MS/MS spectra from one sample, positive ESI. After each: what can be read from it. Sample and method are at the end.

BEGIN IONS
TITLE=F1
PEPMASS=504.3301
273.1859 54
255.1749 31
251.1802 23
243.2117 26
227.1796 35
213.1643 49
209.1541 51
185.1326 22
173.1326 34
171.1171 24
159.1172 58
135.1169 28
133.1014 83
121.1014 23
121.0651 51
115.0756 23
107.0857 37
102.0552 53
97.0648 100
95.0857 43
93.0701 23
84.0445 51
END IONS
Main product ions: 159.1172 C12H15+, 133.1014 C10H13+, 97.0648 C6H9O+. Ion C29H46NO6+, likely [M+H]+ of C29H45NO6; structure open. Likely class: Steroids and steroid derivatives. Estimated probability 0.75. Elutes at 22.8 min.
Ranked candidates for C29H45NO6 [M+H]+: CC(O)C(NC(=O)CC(C)C1CCC2C3C(C=O)CC4CC(C=O)CCC4(C)C3CCC12C)C(=O)O (in silico): 0.13; something else: 0.87

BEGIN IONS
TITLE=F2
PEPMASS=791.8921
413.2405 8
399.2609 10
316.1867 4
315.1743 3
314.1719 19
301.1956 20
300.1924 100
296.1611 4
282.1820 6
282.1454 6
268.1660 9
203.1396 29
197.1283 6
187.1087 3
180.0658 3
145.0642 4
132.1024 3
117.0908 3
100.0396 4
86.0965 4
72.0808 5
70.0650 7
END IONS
By mass alone: 72.0808 C4H10N+, 70.0650 C4H8N+. Elutes at 22.9 min.

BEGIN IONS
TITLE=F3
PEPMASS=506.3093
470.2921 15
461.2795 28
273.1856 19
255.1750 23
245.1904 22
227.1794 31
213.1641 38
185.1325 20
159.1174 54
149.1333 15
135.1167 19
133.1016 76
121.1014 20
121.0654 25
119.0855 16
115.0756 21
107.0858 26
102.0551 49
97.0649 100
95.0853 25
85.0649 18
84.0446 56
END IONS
Peaks explained: 133.1016 C10H13+, 97.0649 C6H9O+, 84.0446 C4H6NO+. Ion C28H44NO7+, likely [M+H]+ of C28H43NO7; structure open. Estimated probability 0.81. Elutes at 23.3 min.

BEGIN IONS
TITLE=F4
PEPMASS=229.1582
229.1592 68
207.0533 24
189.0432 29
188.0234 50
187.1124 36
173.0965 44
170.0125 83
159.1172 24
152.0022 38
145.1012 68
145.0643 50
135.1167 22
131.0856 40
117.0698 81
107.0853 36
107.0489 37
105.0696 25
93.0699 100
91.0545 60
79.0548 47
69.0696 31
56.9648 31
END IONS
Losses from the precursor: C3H6 to 187.1124, C4H8 to 173.0965. Best ion formula, uncertain: C16H21O+. Estimated probability 0.76. Elutes at 23.4 min.

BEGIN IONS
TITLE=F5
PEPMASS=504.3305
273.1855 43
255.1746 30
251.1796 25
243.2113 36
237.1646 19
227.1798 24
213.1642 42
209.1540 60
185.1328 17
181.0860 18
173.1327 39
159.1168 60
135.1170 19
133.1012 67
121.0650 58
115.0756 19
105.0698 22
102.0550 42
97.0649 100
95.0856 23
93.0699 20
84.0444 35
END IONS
Peaks explained: 209.1540 C13H21O2+, 159.1168 C12H15+, 133.1012 C10H13+, 97.0649 C6H9O+. Ion C29H46NO6+, likely [M+H]+ of C29H45NO6; structure open. Likely class: Steroids and steroid derivatives. Estimated probability 0.75. Elutes at 23.5 min.
Ranked candidates for C29H45NO6 [M+H]+: CC(O)C(NC(=O)CC(C)C1CCC2C3C(C=O)CC4CC(C=O)CCC4(C)C3CCC12C)C(=O)O (in silico): 0.13; something else: 0.87

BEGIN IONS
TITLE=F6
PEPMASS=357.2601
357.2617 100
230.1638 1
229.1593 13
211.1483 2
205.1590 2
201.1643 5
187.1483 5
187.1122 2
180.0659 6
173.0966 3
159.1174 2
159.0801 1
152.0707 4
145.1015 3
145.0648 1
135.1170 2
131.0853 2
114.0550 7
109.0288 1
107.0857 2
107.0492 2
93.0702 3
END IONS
Ion formula C18H38NaO5+; adduct and structure open. Another ion of the same compound would help confirm this. Elutes at 23.5 min.

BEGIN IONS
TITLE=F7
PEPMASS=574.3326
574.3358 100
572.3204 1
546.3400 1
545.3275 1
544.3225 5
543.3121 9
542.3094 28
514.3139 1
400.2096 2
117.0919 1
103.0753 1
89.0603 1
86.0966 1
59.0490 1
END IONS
Losses from the precursor: CH2O to 544.3225, CH4O to 542.3094. By mass alone: 89.0603 C4H9O2+. Elutes at 23.6 min.

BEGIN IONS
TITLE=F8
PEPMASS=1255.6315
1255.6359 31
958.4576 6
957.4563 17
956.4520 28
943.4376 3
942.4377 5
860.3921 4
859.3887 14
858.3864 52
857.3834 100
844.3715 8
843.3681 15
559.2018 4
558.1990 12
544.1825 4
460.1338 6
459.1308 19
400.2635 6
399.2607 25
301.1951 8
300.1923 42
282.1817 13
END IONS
Assigned ions: 300.1923 C14H26N3O4+, 282.1817 C14H24N3O3+. [M+H]+ of C62H86N12O16; a weak lead is Actinomycin D, Cc1c2oc3c(C)ccc(C(=O)NC4C(=O)NC(C(C)C)C(=O)N5CCCC5C(=O)N(C)CC(=O)N(C)C(C(C)C)C(=O)OC4C)c3nc-2c(C(=O)NC2C(=O)NC(C(C)C)C(=O)N3CCCC3C(=O)N(C)CC(=O)N(C)C(C(C)C)C(=O)OC2C)c(N)c1=O or something close to it. Likely class: Peptidomimetics. Estimated probability 0.66. Elutes at 23.6 min.
Ranked candidates for C62H86N12O16 [M+H]+: Actinomycin D, Cc1c2oc3c(C)ccc(C(=O)NC4C(=O)NC(C(C)C)C(=O)N5CCCC5C(=O)N(C)CC(=O)N(C)C(C(C)C)C(=O)OC4C)c3nc-2c(C(=O)NC2C(=O)NC(C(C)C)C(=O)N3CCCC3C(=O)N(C)CC(=O)N(C)C(C(C)C)C(=O)OC2C)c(N)c1=O: 0.66; Cc1c2oc3c(C)ccc(C(N)=O)c3nc-2c(C(=O)N(C2C(=O)NC(C(C)C)C(=O)N3CCCC3C(=O)N(C)CC(=O)N(C)C(C(C)C)C(=O)OC2C)C2C(=O)NC(C(C)C)C(=O)N3CCCC3C(=O)N(C)CC(=O)N(C)C(C(C)C)C(=O)OC2C)c(N)c1=O: 0.10; Cc1c2nc3c(C)ccc(C(=O)NC4C(=O)NC(C(C)C)C(=O)N5CCCC5C(=O)N(C)CC(=O)N(C)C(C(C)C)C(=O)OC4C)c3oc-2c(C(=O)NC2C(=O)NC(C(C)C)C(=O)N3CCCC3C(=O)N(C)CC(=O)N(C)C(C(C)C)C(=O)OC2C)c(=O)c1N: 0.07; Actinomycin D-CD, CCC(C)C1NC(=O)C(NC(=O)c2cccc3oc4c(C)c(=O)c(N)c(C(=O)NC5C(=O)NC(C(C)C)C(=O)N6CCCC6C(=O)N(C)CC(=O)N(C)C(C(C)C)C(=O)OC5C)c-4nc23)C(C)OC(=O)C(C(C)C)N(C)C(=O)CN(C)C(=O)C2CCCN2C1=O: 0.04; Cc1c2oc3c(C)ccc(C(=O)OC(C)C4NC(=O)C(C(C)C)N(C)C(=O)CN(C)C(=O)C5CCCN5C(=O)C(C(C)C)NC4=O)c3nc-2c(C(=O)OC(C)C2NC(=O)C(C(C)C)N(C)C(=O)CN(C)C(=O)C3CCCN3C(=O)C(C(C)C)NC2=O)c(N)c1=O: 0.04; something else: 0.09

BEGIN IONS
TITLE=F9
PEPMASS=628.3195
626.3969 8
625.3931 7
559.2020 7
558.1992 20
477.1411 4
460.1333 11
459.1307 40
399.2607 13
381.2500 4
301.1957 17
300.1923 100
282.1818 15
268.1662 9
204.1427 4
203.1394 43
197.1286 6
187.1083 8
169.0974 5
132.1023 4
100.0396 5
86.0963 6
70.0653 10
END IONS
By mass alone: 86.0963 C5H12N+, 70.0653 C4H8N+. Elutes at 23.6 min.

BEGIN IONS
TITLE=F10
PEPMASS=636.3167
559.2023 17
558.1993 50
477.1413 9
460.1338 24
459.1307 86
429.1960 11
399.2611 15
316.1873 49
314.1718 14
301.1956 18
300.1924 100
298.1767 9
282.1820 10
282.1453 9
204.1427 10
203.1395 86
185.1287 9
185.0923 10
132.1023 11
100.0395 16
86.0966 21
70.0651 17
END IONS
By mass alone: 132.1023 C6H14NO2+, 100.0395 C4H6NO2+, 86.0966 C5H12N+, 70.0651 C4H8N+. Commonly read as 86.0966 (leucine or isoleucine immonium), 70.0651 (proline immonium), though other structures fit. Elutes at 23.8 min.

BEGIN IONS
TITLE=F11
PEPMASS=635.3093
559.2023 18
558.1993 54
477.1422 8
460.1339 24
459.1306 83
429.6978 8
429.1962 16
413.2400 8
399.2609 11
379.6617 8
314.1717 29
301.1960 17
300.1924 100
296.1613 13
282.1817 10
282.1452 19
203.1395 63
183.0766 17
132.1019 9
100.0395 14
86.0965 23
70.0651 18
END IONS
By mass alone: 132.1019 C6H14NO2+, 100.0395 C4H6NO2+, 86.0965 C5H12N+, 70.0651 C4H8N+. Commonly read as 86.0965 (leucine or isoleucine immonium), 70.0651 (proline immonium), though other structures fit. Elutes at 23.9 min.

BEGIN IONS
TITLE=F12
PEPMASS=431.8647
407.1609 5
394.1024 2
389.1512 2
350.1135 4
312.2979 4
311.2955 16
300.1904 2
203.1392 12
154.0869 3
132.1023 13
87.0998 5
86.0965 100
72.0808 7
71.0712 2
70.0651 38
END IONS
By mass alone: 132.1023 C6H14NO2+, 86.0965 C5H12N+, 72.0808 C4H10N+, 70.0651 C4H8N+. Commonly read as 86.0965 (leucine or isoleucine immonium), 70.0651 (proline immonium), though other structures fit. Elutes at 23.9 min.

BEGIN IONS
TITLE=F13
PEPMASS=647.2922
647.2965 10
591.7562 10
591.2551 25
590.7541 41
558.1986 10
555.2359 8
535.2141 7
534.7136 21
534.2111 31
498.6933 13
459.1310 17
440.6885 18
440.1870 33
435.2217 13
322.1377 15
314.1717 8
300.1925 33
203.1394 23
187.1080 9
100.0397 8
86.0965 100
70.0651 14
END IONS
By mass alone: 100.0397 C4H6NO2+, 86.0965 C5H12N+, 70.0651 C4H8N+. Commonly read as 86.0965 (leucine or isoleucine immonium), though other structures fit. Elutes at 23.9 min.

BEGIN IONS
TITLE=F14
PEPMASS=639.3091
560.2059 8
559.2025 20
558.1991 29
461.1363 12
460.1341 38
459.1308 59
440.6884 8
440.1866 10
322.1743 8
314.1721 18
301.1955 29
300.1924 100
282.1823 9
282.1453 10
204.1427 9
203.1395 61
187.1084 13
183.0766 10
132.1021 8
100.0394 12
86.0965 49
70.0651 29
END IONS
By mass alone: 132.1021 C6H14NO2+, 100.0394 C4H6NO2+, 86.0965 C5H12N+, 70.0651 C4H8N+. Commonly read as 86.0965 (leucine or isoleucine immonium), 70.0651 (proline immonium), though other structures fit. Elutes at 23.9 min.

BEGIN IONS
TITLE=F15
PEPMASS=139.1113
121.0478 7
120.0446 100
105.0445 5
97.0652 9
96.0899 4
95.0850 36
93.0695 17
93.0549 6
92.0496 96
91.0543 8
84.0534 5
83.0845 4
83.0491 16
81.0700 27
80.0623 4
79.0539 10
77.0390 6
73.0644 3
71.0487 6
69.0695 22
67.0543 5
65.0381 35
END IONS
Losses from the precursor: C2H6O to 93.0695, C4H8 to 83.0491. Main product ions: 95.0850 C7H11+, 81.0700 C6H9+, 65.0381 C5H5+. Ion C9H15O+, likely [M+H]+ of C9H14O; structure open. Some main peaks are unassigned, so the spectrum may be mixed. Elutes at 24.1 min.

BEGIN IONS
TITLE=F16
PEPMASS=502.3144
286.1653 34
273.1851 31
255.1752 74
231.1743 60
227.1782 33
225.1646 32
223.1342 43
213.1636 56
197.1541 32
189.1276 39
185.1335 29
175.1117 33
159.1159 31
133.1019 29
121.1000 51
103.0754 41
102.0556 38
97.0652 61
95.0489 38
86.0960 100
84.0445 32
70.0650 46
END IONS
Best ion formula, uncertain: C29H44NO6+. Another ion of the same compound would help confirm this. Estimated probability 0.77. Elutes at 24.2 min.

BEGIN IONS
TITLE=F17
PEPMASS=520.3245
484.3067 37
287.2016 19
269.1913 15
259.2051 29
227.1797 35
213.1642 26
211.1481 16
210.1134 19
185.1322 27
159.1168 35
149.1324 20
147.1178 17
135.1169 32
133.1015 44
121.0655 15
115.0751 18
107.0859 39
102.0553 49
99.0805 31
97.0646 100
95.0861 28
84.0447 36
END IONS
Fragment formulas: 484.3067 C29H42NO5+, 133.1015 C10H13+, 107.0859 C8H11+, 102.0553 C4H8NO2+, 97.0646 C6H9O+, 84.0447 C4H6NO+. Ion C29H46NO7+, likely [M+H]+ of C29H45NO7; structure open. Estimated probability 0.80. Elutes at 24.2 min.
Ranked candidates for C29H45NO7 [M+H]+: COC(=O)CCC(C)C1CCC2C3C(=NO)CC4CC(OC(C)=O)CCC4(C)C3CC(OC(C)=O)C12C: 0.08; CC(O)C(NC(=O)CCC(C)C1CCC2C3C(C=O)CC4CC(=O)CCC4(C)C3CC(O)C12C)C(=O)O (in silico): 0.08; something else: 0.84

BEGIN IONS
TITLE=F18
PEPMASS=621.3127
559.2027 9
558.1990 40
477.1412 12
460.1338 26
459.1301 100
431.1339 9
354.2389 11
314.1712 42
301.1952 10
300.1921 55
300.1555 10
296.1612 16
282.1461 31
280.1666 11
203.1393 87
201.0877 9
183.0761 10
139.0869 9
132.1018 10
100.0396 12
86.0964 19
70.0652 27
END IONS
By mass alone: 139.0869 C7H11N2O+, 100.0396 C4H6NO2+, 86.0964 C5H12N+, 70.0652 C4H8N+. Commonly read as 86.0964 (leucine or isoleucine immonium), 70.0652 (proline immonium), though other structures fit. Elutes at 24.3 min.

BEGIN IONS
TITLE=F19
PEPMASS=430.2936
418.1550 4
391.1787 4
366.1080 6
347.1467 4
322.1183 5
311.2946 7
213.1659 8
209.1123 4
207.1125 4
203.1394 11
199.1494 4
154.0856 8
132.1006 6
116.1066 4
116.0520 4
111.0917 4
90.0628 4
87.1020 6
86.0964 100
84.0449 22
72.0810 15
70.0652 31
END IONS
Best ion formula, uncertain: C26H40NO4+. This scan alone may not settle the call. Estimated probability 0.80. Elutes at 24.3 min.

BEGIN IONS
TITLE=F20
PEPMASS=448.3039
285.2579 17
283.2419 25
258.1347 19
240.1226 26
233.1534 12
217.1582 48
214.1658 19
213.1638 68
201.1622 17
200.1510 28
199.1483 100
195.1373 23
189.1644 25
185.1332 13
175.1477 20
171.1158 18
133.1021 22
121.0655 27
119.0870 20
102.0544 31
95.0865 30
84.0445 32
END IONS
Fragments: 217.1582 C15H21O+, 213.1638 C16H21+, 199.1483 C15H19+. Best ion formula, uncertain: C26H42NO5+. Estimated probability 0.63. Elutes at 24.3 min.

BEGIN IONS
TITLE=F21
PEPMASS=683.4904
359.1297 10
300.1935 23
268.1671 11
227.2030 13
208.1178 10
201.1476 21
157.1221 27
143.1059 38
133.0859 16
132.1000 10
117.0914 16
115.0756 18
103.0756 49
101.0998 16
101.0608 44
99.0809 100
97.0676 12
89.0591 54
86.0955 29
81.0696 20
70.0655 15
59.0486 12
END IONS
By mass alone: 117.0914 C6H13O2+, 115.0756 C6H11O2+, 103.0756 C5H11O2+, 99.0809 C6H11O+, 81.0696 C6H9+. Elutes at 24.4 min.

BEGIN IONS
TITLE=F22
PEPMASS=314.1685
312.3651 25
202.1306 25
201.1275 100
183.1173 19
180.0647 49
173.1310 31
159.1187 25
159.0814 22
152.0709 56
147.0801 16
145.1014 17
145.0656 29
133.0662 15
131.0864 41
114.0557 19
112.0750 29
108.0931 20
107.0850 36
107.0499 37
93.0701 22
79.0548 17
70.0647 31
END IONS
By mass alone: 131.0864 C10H11+, 114.0557 C5H8NO2+, 107.0499 C7H7O+, 93.0701 C7H9+, 70.0647 C4H8N+. Commonly read as 70.0647 (proline immonium), though other structures fit. Elutes at 24.4 min.

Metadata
Sample origin: Streptomyces
Acquired on: maXis
Study design: Paired omics dataset of Pseudomonas, Streptomyces and Nocardia strains grown in different media, with medium controls and blanks. Metabolites were profiled by LC-MS for molecular networking.
Preparation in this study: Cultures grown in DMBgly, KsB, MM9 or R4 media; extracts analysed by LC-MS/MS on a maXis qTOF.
Sample metadata: medium: R4; strain: DH12
Project: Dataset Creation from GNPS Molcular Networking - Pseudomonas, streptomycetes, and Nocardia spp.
